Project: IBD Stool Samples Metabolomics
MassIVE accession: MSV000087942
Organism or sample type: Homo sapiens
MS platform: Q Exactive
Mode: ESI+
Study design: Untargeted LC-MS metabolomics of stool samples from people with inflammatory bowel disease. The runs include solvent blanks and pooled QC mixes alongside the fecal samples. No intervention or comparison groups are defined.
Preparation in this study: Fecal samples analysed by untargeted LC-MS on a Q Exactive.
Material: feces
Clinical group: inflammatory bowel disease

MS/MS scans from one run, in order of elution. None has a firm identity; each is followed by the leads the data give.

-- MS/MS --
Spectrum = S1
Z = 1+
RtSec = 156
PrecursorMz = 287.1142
(287.114,100) = precursor
(243.088,20) = C12H11N4O2+ loss of C2H4O
(90.977,8)
(244.108,7) = C13H14N3O2+ loss of HNCO
(172.087,5) = C10H10N3+
(269.129,4)
(173.108,4) = C11H13N2+
(216.113,4) = C12H14N3O+ loss of C2HNO2
(216.077,3) = C11H10N3O2+ loss of C3H5NO
(220.935,3)
(224.118,3)
(244.091,3)
(143.118,2)
(270.088,2) = C14H12N3O3+ loss of NH3
(208.884,2)
(130.066,2) = C9H8N+
(198.104,2)
(264.874,2)
Interpretation: Tentatively 10-(2-hydroxyethyl)-7,8-dimethylbenzo[g]pteridine-2,4-dione, Cc1cc2nc3c(=O)[nH]c(=O)nc-3n(CCO)c2cc1C (C14H14N4O3, [M+H]+). Likely class: Pteridines and derivatives.
Structure candidates for C14H14N4O3 [M+H]+, most likely first: 10-(2-hydroxyethyl)-7,8-dimethylbenzo[g]pteridine-2,4-dione, Cc1cc2nc3c(=O)[nH]c(=O)nc-3n(CCO)c2cc1C 0.70 | something else 0.30

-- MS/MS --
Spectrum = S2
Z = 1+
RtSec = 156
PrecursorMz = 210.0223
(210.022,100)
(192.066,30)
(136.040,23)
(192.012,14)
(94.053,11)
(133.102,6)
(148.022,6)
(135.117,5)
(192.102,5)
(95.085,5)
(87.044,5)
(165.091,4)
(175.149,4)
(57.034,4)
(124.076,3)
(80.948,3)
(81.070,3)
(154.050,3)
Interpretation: Tentative composition C9H8NO3S+. This scan alone may not settle the call.

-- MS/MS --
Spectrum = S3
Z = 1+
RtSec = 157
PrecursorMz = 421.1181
(156.012,100) = C6H6NO2S+
(403.107,44) = C18H19N4O5S+ loss of H2O
(208.061,27) = C10H10NO4+
(232.061,26)
(248.103,25) = C12H14N3O3+
(108.045,24) = C6H6NO+
(231.077,17)
(249.087,15) = C12H13N2O4+
(92.049,12) = C6H6N+
(230.093,12) = C12H12N3O2+
(83.060,11) = C4H7N2+
(247.095,10)
(246.088,9) = C12H12N3O3+
(404.110,8)
(213.066,7)
(166.050,7) = C8H8NO3+
(157.015,6)
(99.055,6) = C4H7N2O+
Interpretation: Tentative composition C18H21N4O6S+. Likely class: Benzene and substituted derivatives.

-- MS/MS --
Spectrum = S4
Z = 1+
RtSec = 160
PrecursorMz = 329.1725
(329.172,100) = precursor
(165.077,24) = C7H9N4O+
(165.103,14) = C9H13N2O+
(98.097,12) = C6H12N+
(81.070,7) = C6H9+
(137.083,6) = C6H9N4+
(124.076,5) = C7H10NO+
(166.081,3)
(86.097,2) = C5H12N+
(262.167,2) = C13H20N5O+ loss of C3HNO
(164.930,2)
(82.065,2) = C5H8N+
(166.105,2)
(70.066,1) = C4H8N+
(148.076,1) = C9H10NO+
(85.029,1) = C4H5O2+
(302.982,1)
(69.070,1) = C5H9+
Interpretation: [M+H]+ of C16H20N6O2; a weak lead is CC1CCN(C(=O)CC#N)CC1N(C)c1ncnc2c1CC(=O)N2 or something close to it. Likely class: Piperidines.
Structure candidates for C16H20N6O2 [M+H]+, most likely first: CC1CCN(C(=O)CC#N)CC1N(C)c1ncnc2c1CC(=O)N2 0.41 | CC1CCN(C(=O)CC#N)CC1N(C)c1ncnc2c1C(=O)CN2 0.10 | CC1CCN(C(=O)CC#N)CC1N(C)C1=NC=NOc2[nH]ccc21 0.06 | something else 0.43

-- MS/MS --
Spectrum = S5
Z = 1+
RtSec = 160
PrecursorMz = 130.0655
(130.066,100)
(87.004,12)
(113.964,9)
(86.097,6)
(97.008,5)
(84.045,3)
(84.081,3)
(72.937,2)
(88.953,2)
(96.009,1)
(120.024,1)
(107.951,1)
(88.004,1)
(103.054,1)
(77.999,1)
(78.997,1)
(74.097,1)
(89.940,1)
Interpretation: Tentative composition C9H8N+. Another ion of the same compound would help confirm this.

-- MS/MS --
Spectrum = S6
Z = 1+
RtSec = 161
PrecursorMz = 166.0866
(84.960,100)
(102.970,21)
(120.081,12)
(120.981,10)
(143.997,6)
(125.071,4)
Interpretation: Ion formula C9H12NO2+; adduct and structure open. May be an in-source fragment. Some main peaks are unassigned, so the spectrum may be mixed.

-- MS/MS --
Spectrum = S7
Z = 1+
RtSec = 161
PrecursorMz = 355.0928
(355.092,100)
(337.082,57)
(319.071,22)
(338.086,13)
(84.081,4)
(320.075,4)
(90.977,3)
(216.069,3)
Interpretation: Neutral losses: H2O to 337.082, 2 H2O to 319.071. Candidate ion formulas, none certain: C18H15N2O6+, score 0.88. Top candidate: [M+H]+ of C18H14N2O6. Assuming C18H15N2O6+: fragments: 337.082 C18H13N2O5+, 319.071 C18H11N2O4+. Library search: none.

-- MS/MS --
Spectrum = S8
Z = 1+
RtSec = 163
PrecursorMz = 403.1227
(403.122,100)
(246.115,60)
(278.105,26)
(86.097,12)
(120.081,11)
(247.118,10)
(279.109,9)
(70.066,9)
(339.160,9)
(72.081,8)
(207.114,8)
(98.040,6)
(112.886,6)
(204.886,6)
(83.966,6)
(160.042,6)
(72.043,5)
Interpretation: Low-mass fragments fit 120.081 C8H10N+, 86.097 C5H12N+, 72.081 C4H10N+, 70.066 C4H8N+. Candidate ion formulas, none certain: C22H19N4O2S+, score 0.47. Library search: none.

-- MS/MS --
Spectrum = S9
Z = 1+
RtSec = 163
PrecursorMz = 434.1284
(278.116,100) = C16H14N4O+•
(434.128,68) = precursor
(277.108,27) = C16H13N4O+
(84.081,11) = C5H10N+
(279.119,9)
(90.977,7)
(220.934,7)
(91.888,5)
(297.124,5) = C17H17N2O3+
(277.132,5)
(109.871,5)
(77.052,5)
(93.016,5)
(69.984,4)
(128.920,4)
Interpretation: Tentative composition C22H20N5O3S+. This scan alone may not settle the call.
Structure candidates for C22H19N5O3S [M+H]+, most likely first: O=C(Nc1nc2cccc(-c3ccc(S(=O)(=O)Cc4ccccn4)cc3)n2n1)C1CC1 0.06 | Cc1nc(-c2ccc(NC(=O)c3ccc(S(=O)(=O)Nc4ccccc4)cc3)cc2)n[nH]1 0.04 | something else 0.90

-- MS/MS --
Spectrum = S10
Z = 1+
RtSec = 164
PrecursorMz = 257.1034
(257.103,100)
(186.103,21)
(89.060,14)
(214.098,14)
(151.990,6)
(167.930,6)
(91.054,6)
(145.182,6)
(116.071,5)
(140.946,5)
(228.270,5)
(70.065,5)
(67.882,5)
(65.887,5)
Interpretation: Tentative composition C13H13N4O2+.

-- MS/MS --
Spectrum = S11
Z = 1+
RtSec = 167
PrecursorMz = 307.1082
(289.097,100) = C18H13N2O2+ loss of H2O
(307.108,43) = precursor
(290.101,18)
(110.048,16) = C5H6N2O+•
(198.023,13)
(229.098,8)
(245.093,7)
(130.065,6) = C9H8N+
(261.103,6) = C17H13N2O+ loss of CH2O2
(242.093,6)
(240.113,6)
(156.012,6)
(148.076,6) = C9H10NO+
(227.082,5) = C13H11N2O2+ loss of C5H4O
(108.045,5) = C6H6NO+
(212.038,5)
(250.046,4)
Interpretation: Likely formula C18H14N2O3 ([M+H]+, ion C18H15N2O3+).

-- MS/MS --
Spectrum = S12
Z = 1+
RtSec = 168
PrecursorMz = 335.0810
(143.118,100)
(156.012,73) = C6H6NO2S+
(86.097,60)
(120.081,58) = C8H10N+
(95.060,53) = C5H7N2+
(249.061,45) = C10H9N4O4+ loss of C4H6S
(108.045,44) = C6H6NO+
(335.081,44) = precursor
(184.088,36) = C11H10N3+
(166.087,33) = C9H12NO2+
(250.065,28) = C11H12N3O2S+ loss of C3H3NO2
(92.050,26) = C6H6N+
(171.113,24)
(193.061,12) = C9H9N2O3+
(157.007,10) = C5H5N2O2S+
(89.060,10)
(177.066,9) = C9H9N2O2+
(182.072,8) = C11H8N3+
Interpretation: Likely formula C14H14N4O4S ([M+H]+, ion C14H15N4O4S+).

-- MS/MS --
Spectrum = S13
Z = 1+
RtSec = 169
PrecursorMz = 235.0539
(235.054,100) = precursor
(94.053,34) = C5H6N2+•
(141.001,33) = C6H5O2S+ (*S(=O)(=O)c1ccccc1)
(95.049,24) = C6H7O+
(169.076,16) = C11H9N2+ loss of H2O2S
(173.118,5)
(77.039,4) = C6H5+ phenyl
(155.107,3)
(53.039,2) = C4H5+
(105.045,2) = C6H5N2+
(170.080,2)
(168.069,2)
(73.065,2)
(67.042,2)
(217.098,1)
(217.044,1) = C11H9N2OS+ loss of H2O
(96.053,1)
Interpretation: Likely N-pyridin-2-ylbenzenesulfonamide, O=S(=O)(Nc1ccccn1)c1ccccc1 (C11H10N2O2S, [M+H]+). Likely class: Benzene and substituted derivatives.
Structure candidates for C11H10N2O2S [M+H]+, most likely first: N-pyridin-2-ylbenzenesulfonamide, O=S(=O)(Nc1ccccn1)c1ccccc1 0.74 | 1-(benzenesulfonyl)-3-methylidenepyrrol-2-imine, C=C1C=CN(S(=O)(=O)c2ccccc2)C1=N 0.04 | something else 0.22

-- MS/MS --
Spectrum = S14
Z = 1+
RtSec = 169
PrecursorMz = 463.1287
(198.023,100) = C8H8NO3S+
(208.061,60) = C10H10NO4+
(231.077,58)
(232.061,53)
(134.060,48) = C8H8NO+
(445.118,44) = C20H21N4O6S+ loss of H2O
(166.050,31) = C8H8NO3+
(249.087,26) = C12H13N2O4+
(108.045,24) = C6H6NO+
(190.050,19) = C10H8NO3+
(385.097,17) = C18H17N4O4S+ loss of C2H6O3
(247.096,17) = C12H13N3O3+•
(427.108,16) = C20H19N4O5S+ loss of 2 H2O
(463.129,16) = precursor
(214.050,12)
(213.066,12)
(403.108,12) = C18H19N4O5S+ loss of C2H4O2
(310.086,11) = C13H16N3O4S+
Interpretation: Likely formula C20H22N4O7S ([M+H]+, ion C20H23N4O7S+). Likely class: Benzene and substituted derivatives.

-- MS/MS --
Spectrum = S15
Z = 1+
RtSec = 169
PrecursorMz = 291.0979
(130.066,100) = C9H8N+
(245.092,98) = C13H13N2O3+ loss of CH2O2
(227.082,71) = C13H11N2O2+ loss of CH2O2 + H2O
(159.092,70) = C10H11N2+
(188.071,53) = C11H10NO2+
(185.072,34) = C11H9N2O+
(201.103,34) = C12H13N2O+ loss of C2H2O4
(170.060,26) = C11H8NO+
(184.076,21) = C12H10NO+
(246.096,21)
(273.087,15) = C14H13N2O4+ loss of H2O
(160.095,11)
(146.061,9) = C9H8NO+
(255.077,9) = C14H11N2O3+ loss of 2 H2O
(228.085,9)
(291.098,8) = precursor
(132.081,8) = C9H10N+
(200.071,8) = C12H10NO2+ loss of C2H5NO3
Interpretation: Tentatively Malonyltryptophan, O=C(O)CC(=O)NC(Cc1c[nH]c2ccccc12)C(=O)O (C14H14N2O5, [M+H]+). Likely class: Carboxylic acids and derivatives.
Structure candidates for C14H14N2O5 [M+H]+, most likely first: Malonyltryptophan, O=C(O)CC(=O)NC(Cc1c[nH]c2ccccc12)C(=O)O 0.66 | something else 0.34

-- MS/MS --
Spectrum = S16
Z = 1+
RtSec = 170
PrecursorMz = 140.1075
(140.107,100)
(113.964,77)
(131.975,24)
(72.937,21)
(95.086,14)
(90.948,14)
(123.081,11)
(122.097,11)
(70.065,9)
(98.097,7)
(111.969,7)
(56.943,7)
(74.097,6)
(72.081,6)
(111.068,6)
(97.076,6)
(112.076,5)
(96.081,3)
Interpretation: Tentative composition C8H14NO+.

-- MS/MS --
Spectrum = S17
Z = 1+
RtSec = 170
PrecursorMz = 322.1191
(304.108,100) = C18H14N3O2+ loss of H2O
(322.119,71) = precursor
(305.111,18)
(164.071,6) = C9H10NO2+
(276.114,5) = C17H14N3O+ loss of CH2O2
(125.969,4)
Interpretation: Likely formula C18H15N3O3 ([M+H]+, ion C18H16N3O3+).

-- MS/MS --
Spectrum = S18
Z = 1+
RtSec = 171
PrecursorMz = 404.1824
(70.066,100) = C4H8N+
(404.182,35) = precursor
(112.087,22) = C5H10N3+
(191.071,6) = C11H11O3+
(123.044,5) = C7H7O2+
Interpretation: Tentative composition C20H26N3O6+. Another ion of the same compound would help confirm this.

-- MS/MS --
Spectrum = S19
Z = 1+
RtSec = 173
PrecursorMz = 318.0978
(123.044,100) = C7H7O2+
(136.040,45) = C7H6NO2+
(283.108,41)
(241.098,38)
(165.055,31) = C9H9O3+
(154.050,31) = C7H8NO3+
(256.097,22) = C15H14NO3+ loss of CH2O3
(301.119,15)
(302.103,9)
(124.048,8)
(229.097,8)
(226.074,6)
(240.089,6)
(137.060,5) = C8H9O2+
(318.097,5) = precursor
(255.113,5)
(284.112,4)
(300.087,4) = C16H14NO5+ loss of H2O
Interpretation: Likely formula C16H15NO6 ([M+H]+, ion C16H16NO6+). This scan alone may not settle the call.
Structure candidates for C16H15NO6 [M+H]+, most likely first: O=C(CCc1ccc(O)c(O)c1)Nc1ccc(O)cc1C(=O)O 0.12 | something else 0.88

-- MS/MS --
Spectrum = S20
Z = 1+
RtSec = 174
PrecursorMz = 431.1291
(431.129,100) = precursor
(274.121,54) = C17H14N4+•
(306.111,37) = C17H14N4O2+•
(367.167,29) = C22H19N6+ loss of O2S
(170.084,23) = C11H10N2+•
(202.074,14) = C11H10N2O2+•
(275.125,8)
(368.170,8)
(307.115,5)
(171.087,3)
Interpretation: Tentative composition C22H19N6O2S+.
Structure candidates for C22H18N6O2S [M+H]+, most likely first: O=S(=O)(Nc1ccccn1)c1ccc(N=Nc2ccc(Nc3ccncc3)cc2)cc1 (in silico) 0.16 | something else 0.84

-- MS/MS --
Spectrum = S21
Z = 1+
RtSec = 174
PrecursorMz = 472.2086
(317.113,100) = C16H17N2O5+
(299.103,31) = C16H15N2O4+
(318.117,16)
(138.092,8) = C8H12NO+
(335.124,8) = C16H19N2O6+
(124.076,8) = C7H10NO+
(300.106,5)
(182.082,5) = C9H12NO3+
Interpretation: Tentative composition C24H30N3O7+.

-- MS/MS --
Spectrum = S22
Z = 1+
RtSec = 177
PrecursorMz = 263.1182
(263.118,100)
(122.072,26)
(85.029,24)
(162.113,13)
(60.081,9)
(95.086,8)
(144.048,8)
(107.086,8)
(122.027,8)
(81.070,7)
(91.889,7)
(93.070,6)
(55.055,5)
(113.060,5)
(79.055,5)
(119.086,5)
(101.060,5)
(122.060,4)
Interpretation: Low-mass fragments fit 162.113 C7H16NO3+, 119.086 C9H11+, 107.086 C8H11+, 95.086 C7H11+, 93.070 C7H9+, 81.070 C6H9+, 79.055 C6H7+, 60.081 C3H10N+. Formula: undetermined. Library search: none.

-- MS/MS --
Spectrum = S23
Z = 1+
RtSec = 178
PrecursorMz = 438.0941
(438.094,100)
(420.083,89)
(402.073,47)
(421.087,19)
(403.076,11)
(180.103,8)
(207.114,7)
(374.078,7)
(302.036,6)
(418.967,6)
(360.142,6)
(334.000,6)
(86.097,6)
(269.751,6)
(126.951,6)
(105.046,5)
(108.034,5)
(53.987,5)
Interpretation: Neutral losses: H2O to 420.083, 2 H2O to 402.073. Low-mass fragments fit 86.097 C5H12N+. Formula: undetermined. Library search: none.

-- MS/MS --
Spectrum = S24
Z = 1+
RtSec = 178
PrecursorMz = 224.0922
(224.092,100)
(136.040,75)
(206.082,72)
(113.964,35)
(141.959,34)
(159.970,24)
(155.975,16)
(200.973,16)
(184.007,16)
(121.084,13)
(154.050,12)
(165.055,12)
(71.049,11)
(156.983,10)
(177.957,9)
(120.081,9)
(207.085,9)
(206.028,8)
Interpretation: Likely formula C11H13NO4 ([M+H]+, ion C11H14NO4+).

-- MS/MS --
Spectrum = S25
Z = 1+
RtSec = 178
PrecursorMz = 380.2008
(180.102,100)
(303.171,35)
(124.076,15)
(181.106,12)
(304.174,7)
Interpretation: Candidate ion formulas, none certain: C19H30N3O3S+, score 0.74. Top candidate: [M+H]+ of C19H29N3O3S. Assuming C19H30N3O3S+: fragment formulas: 303.171 C17H23N2O3+, 180.102 C10H14NO2+, 124.076 C7H10NO+. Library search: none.
